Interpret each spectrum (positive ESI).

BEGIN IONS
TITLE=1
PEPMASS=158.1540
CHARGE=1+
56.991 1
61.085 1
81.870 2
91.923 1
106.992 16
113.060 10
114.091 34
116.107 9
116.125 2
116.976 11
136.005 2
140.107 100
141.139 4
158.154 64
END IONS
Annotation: Likely formula C9H19NO ([M+H]+, ion C9H20NO+). Some main peaks are unassigned, so the spectrum may be mixed. RT 1646 s.

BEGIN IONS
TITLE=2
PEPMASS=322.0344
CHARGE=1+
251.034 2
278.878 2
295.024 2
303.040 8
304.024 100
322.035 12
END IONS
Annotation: Mass differences fit H2O to 304.024. Candidate ion formulas, none certain: C9H12N3O8S+ 0.14; C12H13NNaO6S+ 0.09. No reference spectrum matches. RT 1934 s.

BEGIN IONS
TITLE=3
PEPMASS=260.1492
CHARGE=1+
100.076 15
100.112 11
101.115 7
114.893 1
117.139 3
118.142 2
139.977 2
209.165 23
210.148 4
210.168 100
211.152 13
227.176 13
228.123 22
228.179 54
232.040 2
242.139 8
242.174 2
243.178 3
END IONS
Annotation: Mass differences fit CH4O to 228.123. By mass alone: 100.112 C6H14N+. No formula scored well. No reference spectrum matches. RT 2956 s.

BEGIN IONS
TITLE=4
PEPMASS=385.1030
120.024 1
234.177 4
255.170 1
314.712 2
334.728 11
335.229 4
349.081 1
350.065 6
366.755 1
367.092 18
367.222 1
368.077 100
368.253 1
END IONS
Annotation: Tentative composition C19H17N2O7+. RT 1878 s.
Annotated peaks: 368.077: C19H14NO7+ (loss of NH3) | 367.092: C19H15N2O6+ (loss of H2O) | 350.065: C19H12NO6+ (loss of H2O + NH3)
Candidates for C19H16N2O7 [M+H]+, with the chance of each: NC(=O)C1=C(O)C2(O)C(=O)c3c(cc4cccc(O)c4c3O)CC2C(N)C1=O, p=0.48 | something else, p=0.52

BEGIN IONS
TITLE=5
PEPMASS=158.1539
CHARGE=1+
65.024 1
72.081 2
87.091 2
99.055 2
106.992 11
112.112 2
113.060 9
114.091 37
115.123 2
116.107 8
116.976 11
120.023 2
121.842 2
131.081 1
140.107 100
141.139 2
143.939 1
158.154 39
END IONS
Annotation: Likely formula C9H19NO ([M+H]+, ion C9H20NO+). Some main peaks are unassigned, so the spectrum may be mixed. RT 1830 s.

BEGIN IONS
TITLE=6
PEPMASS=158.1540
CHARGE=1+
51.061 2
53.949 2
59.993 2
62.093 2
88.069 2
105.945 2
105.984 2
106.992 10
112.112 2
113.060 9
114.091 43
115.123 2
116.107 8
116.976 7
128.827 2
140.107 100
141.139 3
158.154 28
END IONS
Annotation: Likely formula C9H19NO ([M+H]+, ion C9H20NO+). Some main peaks are unassigned, so the spectrum may be mixed. RT 1879 s.

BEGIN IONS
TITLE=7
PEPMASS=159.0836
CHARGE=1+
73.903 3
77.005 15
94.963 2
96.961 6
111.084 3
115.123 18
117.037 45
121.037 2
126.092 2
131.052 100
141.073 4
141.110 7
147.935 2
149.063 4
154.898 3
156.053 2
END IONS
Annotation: Likely formula C8H14OS ([M+H]+, ion C8H15OS+). RT 3209 s.
Annotated peaks: 131.052: C6H11OS+ (loss of C2H4) | 117.037: C5H9OS+ (loss of C3H6) | 77.005: C2H5OS+ (loss of C6H10)

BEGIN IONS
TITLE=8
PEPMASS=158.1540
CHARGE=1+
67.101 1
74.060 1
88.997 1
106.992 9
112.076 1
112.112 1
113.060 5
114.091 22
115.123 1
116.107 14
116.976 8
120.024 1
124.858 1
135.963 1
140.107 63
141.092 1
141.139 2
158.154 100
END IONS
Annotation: Likely formula C9H19NO ([M+H]+, ion C9H20NO+). RT 1680 s.

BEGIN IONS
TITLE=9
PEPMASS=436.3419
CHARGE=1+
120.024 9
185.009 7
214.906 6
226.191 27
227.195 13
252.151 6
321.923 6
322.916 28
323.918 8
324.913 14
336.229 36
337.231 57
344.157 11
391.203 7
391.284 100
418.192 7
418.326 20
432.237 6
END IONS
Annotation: Tentative composition C26H46NO4+. RT 1829 s.
Annotated peaks: 391.284: C24H39O4+ (loss of C2H7N) | 336.229: C20H32O4+•

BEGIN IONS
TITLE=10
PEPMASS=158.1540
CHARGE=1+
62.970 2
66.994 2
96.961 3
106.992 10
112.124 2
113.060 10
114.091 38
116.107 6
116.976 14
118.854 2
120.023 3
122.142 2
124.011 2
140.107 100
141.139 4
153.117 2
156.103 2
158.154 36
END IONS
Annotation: Likely formula C9H19NO ([M+H]+, ion C9H20NO+). Some main peaks are unassigned, so the spectrum may be mixed. RT 1789 s.

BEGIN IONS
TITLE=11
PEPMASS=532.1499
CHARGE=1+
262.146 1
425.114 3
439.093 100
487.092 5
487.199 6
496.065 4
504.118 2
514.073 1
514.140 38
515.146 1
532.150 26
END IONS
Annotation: Likely formula C31H21N3O6 ([M+H]+, ion C31H22N3O6+). RT 3316 s.
Annotated peaks: 532.150: C31H22N3O6+ (precursor) | 514.140: C31H20N3O5+ (loss of H2O) | 487.092: C29H15N2O6+ (loss of C2H7N) | 439.093: C25H15N2O6+ (loss of C6H7N)
Candidates for C31H21N3O6 [M+H]+, with the chance of each: O=C(O)c1ccccc1C(=O)c1ccc(O)c(N=Nc2c(O)c(C(=O)Nc3ccccc3)cc3ccccc23)c1, p=0.28 | something else, p=0.72

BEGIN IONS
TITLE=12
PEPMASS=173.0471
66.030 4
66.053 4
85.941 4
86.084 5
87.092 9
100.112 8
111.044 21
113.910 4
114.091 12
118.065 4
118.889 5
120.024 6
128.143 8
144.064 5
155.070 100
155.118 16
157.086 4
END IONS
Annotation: No formula scored well. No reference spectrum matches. RT 1844 s.

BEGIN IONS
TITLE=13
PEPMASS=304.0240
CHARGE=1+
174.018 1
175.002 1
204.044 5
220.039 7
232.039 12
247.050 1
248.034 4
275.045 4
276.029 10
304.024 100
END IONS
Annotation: Reads as metal adduct ion. RT 3138 s.

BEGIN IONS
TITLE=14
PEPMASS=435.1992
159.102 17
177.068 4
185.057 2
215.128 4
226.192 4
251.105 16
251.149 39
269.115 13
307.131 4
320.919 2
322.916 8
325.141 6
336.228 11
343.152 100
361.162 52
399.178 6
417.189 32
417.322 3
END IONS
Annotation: Mass differences fit H2O to 417.189. Candidate ion formulas, none certain: C21H32NaO8+ 0.65. If right, neutral C21H32O8, [M+Na]+. Under C21H32NaO8+: fragments: 417.189 C21H30NaO7+, 269.115 C15H18NaO3+, 251.149 C11H23O6+, 215.128 C11H19O4+, 159.102 C8H15O3+. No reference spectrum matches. RT 1764 s.

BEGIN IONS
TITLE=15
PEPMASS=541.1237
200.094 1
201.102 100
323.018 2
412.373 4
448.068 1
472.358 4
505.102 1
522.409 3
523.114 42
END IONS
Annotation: Mass differences fit H2O to 523.114. Candidate ion formulas, none certain: C29H21N2O9+ 0.30. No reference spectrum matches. RT 2316 s.

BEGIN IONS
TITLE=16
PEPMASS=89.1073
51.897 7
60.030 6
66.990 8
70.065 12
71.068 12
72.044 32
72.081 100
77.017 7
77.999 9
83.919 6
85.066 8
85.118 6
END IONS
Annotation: Tentatively Putrescine, NCCCCN (C4H12N2, [M+H]+). RT 3682 s.
Annotated peaks: 72.081: C4H10N+ (loss of NH3)
Candidates for C4H12N2 [M+H]+, with the chance of each: Putrescine, NCCCCN, p=0.58 | something else, p=0.42

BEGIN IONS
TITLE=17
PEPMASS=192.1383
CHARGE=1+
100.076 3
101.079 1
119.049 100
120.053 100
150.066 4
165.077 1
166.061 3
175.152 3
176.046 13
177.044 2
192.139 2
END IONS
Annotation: Tentative composition C12H18NO+. Another ion of the same compound would help confirm this. Some main peaks are unassigned, so the spectrum may be mixed. RT 3607 s.

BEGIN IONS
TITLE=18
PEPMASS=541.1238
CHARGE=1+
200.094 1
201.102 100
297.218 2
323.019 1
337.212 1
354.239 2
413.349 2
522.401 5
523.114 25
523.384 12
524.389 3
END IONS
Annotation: Mass differences fit H2O to 523.114. Candidate ion formulas, none certain: C29H21N2O9+ 0.65. If right, neutral C29H20N2O9, [M+H]+. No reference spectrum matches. RT 2502 s.

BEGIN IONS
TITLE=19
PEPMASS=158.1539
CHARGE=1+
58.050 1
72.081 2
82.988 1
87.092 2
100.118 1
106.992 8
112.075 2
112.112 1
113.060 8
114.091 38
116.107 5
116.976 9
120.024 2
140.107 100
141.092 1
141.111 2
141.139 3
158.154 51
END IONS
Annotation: Likely formula C9H19NO ([M+H]+, ion C9H20NO+). Some main peaks are unassigned, so the spectrum may be mixed. RT 1750 s.

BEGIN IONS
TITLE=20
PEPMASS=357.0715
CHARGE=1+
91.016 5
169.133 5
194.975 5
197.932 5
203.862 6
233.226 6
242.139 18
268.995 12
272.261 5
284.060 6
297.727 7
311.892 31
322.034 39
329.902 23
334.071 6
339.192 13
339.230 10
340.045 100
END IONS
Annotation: Mass differences fit NH3 to 340.045, H2O + NH3 to 322.034. No formula scored well. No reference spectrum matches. RT 2000 s.

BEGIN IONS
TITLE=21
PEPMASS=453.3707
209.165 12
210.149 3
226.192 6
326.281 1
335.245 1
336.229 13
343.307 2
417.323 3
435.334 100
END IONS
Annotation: Candidate ion formulas, none certain: C26H49N2O4+ 0.10. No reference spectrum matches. RT 2221 s.

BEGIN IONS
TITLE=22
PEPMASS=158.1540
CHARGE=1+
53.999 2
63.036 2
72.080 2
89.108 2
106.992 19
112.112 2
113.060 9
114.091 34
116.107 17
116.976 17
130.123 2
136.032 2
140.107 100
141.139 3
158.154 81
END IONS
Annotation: Likely formula C9H19NO ([M+H]+, ion C9H20NO+). Some main peaks are unassigned, so the spectrum may be mixed. RT 1715 s.

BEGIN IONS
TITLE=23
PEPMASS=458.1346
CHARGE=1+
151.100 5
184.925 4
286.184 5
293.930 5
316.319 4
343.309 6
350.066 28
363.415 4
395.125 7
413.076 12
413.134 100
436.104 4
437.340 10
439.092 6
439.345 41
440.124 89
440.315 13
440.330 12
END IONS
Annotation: Mass differences fit H2O to 440.124, C2H7N to 413.076. No formula scored well. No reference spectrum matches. RT 3072 s.

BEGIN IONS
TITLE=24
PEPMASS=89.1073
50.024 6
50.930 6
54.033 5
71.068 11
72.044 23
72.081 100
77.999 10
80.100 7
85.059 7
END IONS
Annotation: Tentatively Putrescine, NCCCCN (C4H12N2, [M+H]+). RT 3916 s.
Annotated peaks: 72.081: C4H10N+ (loss of NH3)
Candidates for C4H12N2 [M+H]+, with the chance of each: Putrescine, NCCCCN, p=0.59 | something else, p=0.41

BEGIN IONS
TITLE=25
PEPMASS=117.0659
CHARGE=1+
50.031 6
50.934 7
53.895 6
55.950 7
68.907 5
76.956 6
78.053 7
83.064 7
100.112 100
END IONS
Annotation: Likely formula C4H8N2O2 ([M+H]+, ion C4H9N2O2+). Some main peaks are unassigned, so the spectrum may be mixed. RT 2330 s.

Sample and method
Source given for the study: environmental samples
MS platform: LTQ Orbitrap Velos Pro
Material: stream water
Time: day 21
Treatment: DBNPA biocide
Health: hydraulic fracturing impacted
Setting: Alex Branch stream
Microcosm type: abiotic
Project: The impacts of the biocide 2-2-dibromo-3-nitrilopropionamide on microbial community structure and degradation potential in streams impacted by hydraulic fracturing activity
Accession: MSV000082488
